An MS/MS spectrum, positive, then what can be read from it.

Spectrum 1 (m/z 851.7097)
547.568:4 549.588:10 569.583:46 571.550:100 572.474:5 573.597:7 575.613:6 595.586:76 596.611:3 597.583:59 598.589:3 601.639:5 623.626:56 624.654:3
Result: Ion formula C53H96NaO6+; adduct and structure open. A better scan would help confirm this. Eluted at 1635 s.

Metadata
Organism: Homo sapiens
Instrument: LTQ Velos ETD
Study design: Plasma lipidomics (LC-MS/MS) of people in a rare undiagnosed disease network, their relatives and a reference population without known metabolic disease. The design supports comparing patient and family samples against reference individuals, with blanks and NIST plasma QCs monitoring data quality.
Sample metadata: clinical group: reference population, no known metabolic disease; method: LC-MS/MS lipidomics positive mode; material: blood plasma
Data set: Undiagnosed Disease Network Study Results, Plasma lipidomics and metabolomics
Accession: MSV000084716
